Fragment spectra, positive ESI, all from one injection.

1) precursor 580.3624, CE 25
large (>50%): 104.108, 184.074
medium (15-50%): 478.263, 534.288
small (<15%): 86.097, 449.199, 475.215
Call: Ion C28H55NO9P+, likely [M+H]+ of C28H54NO9P; structure open. Likely class: Glycerophospholipids. This scan alone may not settle the call. The spectrum may be mixed. Elutes at 130 s.

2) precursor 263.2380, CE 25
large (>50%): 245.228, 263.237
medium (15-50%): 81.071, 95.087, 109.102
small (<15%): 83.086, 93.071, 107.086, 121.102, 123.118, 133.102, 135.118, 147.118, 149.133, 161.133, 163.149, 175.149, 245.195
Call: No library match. Candidate ion formulas, none certain: C18H31O+ 0.97. Under C18H31O+: assigned ions: 245.228 C18H29+, 135.118 C10H15+, 133.102 C10H13+, 109.102 C8H13+, 95.087 C7H11+, 81.071 C6H9+. Precursor loses H2O to 245.228. Elutes at 131 s.

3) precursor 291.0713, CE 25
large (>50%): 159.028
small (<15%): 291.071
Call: [M+Na]+ of C10H12N4O5, probably Inosine, O=c1nc[nH]c2c1ncn2C1OC(CO)C(O)C1O. Likely class: Purine nucleosides. Elutes at 132 s.
Candidates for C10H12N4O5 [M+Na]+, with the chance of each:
  Inosine, O=c1nc[nH]c2c1ncn2C1OC(CO)C(O)C1O: 0.89
  none of these: 0.11

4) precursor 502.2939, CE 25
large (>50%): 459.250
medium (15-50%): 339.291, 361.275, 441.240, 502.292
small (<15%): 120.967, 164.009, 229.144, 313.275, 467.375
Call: Composition C23H46NNaO7P+; not identified further. Elutes at 133 s.

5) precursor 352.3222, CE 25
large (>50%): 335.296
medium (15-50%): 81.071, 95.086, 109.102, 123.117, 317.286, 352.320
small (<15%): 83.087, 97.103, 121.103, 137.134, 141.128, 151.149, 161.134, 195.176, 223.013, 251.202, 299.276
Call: Composition C22H42NO2+; not identified further. Likely class: Fatty Acyls. Elutes at 133 s.

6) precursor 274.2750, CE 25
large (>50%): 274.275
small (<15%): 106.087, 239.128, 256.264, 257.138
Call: Composition C16H36NO2+; not identified further. Elutes at 133 s.

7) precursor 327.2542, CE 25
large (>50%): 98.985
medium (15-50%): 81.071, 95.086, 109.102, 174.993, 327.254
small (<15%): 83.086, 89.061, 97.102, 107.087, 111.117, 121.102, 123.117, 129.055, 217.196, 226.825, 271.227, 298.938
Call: Composition C19H35O4+; not identified further. This scan alone may not settle the call. Elutes at 134 s.

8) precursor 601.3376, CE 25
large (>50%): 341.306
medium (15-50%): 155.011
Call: Composition C27H54O12P+; not identified further. Elutes at 134 s.

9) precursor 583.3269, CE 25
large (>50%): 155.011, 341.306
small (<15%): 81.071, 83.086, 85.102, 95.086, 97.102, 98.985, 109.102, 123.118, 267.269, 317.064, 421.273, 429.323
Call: Probably LPI 18:0, C27H53O12P, as [M+H-H2O]+. Elutes at 134 s.

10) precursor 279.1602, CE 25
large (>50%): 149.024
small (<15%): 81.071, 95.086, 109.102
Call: Ion C16H23O4+, likely [M+H]+ of C16H22O4; structure open. Likely class: Benzene and substituted derivatives. Elutes at 134 s.
Candidates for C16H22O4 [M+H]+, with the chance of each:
  Dibutyl phthalate, CCCCOC(=O)c1ccccc1C(=O)OCCCC: 0.30
  Diisobutyl phthalate, CC(C)COC(=O)c1ccccc1C(=O)OCC(C)C: 0.07
  MEHP, CCCCC(CC)COC(=O)c1ccccc1C(=O)O: 0.05
  none of these: 0.58

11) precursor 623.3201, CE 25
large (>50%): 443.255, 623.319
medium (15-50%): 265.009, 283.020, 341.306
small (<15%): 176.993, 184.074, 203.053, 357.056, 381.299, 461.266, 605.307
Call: Composition C27H53NaO12P+; not identified further. Elutes at 135 s.

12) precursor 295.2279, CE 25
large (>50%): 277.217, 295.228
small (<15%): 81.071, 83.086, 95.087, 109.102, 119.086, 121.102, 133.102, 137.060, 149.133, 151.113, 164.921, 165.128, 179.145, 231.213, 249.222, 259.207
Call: Ion C18H31O3+, likely [M+H]+ of C18H30O3; structure open. Elutes at 135 s.

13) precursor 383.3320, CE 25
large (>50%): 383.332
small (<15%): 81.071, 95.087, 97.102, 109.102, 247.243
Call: Fragment formulas: 109.102 C8H13+, 95.087 C7H11+, 81.071 C6H9+. [M+H]+ of C27H42O; a weak lead is 3,5-cholestadien-7-one, CC(C)CCCC(C)C1CCC2C3C(=O)C=C4C=CCCC4(C)C3CCC12C or something close to it. Likely class: Steroids and steroid derivatives. Elutes at 135 s.
Candidates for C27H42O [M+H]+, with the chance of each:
  3,5-cholestadien-7-one, CC(C)CCCC(C)C1CCC2C3C(=O)C=C4C=CCCC4(C)C3CCC12C: 0.40
  CC(C)CCCC(C)C1CCC2C3C(C=O)=C4C=CCCC4(C)C3CCC12C: 0.09
  none of these: 0.51

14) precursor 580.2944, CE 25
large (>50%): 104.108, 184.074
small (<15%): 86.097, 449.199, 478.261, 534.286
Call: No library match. No formula scored well. Fragments with one fitting formula: 104.108 C5H14NO+, 86.097 C5H12N+. Elutes at 135 s.

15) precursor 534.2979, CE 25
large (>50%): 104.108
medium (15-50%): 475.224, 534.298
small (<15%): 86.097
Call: Probably LPC 16:0, C24H50NO7P, as [M+K]+. Elutes at 136 s.

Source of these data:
Organism: Mus musculus
MS platform: Thermo Q Exactive Plus Orbitrap
Treatment: high-fat diet
Method: positive mode, reversed phase C18
Genotype: wild type
Material: liver
Time: 16 weeks
Sample: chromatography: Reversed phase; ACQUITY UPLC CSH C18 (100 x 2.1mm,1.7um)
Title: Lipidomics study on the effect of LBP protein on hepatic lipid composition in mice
